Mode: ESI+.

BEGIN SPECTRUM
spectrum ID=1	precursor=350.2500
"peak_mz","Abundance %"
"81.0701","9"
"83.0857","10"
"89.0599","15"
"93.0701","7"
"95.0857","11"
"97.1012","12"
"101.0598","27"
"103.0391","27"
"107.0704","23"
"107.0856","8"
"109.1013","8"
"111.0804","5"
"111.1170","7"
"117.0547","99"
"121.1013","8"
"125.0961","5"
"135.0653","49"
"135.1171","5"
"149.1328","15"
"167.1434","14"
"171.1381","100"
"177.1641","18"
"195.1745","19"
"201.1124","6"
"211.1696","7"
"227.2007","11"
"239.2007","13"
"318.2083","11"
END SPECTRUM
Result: By mass alone: 167.1434 C11H19O+, 149.1328 C11H17+, 135.1171 C10H15+, 135.0653 C5H11O4+, 125.0961 C8H13O+, 121.1013 C9H13+, 117.0547 C5H9O3+, 111.1170 C8H15+, 111.0804 C7H11O+, 109.1013 C8H13+, 107.0856 C8H11+, 107.0704 C4H11O3+, 103.0391 C4H7O3+, 101.0598 C5H9O2+, 97.1012 C7H13+, 95.0857 C7H11+, 93.0701 C7H9+, 89.0599 C4H9O2+, 83.0857 C6H11+, 81.0701 C6H9+. Observed at 10.2 min.

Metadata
Source given for the study: environmental samples
Instrument: Q Exactive
Material: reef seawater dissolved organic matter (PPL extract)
Extract: solid-phase extraction (PPL)
Setting: coral reef, Moorea
Data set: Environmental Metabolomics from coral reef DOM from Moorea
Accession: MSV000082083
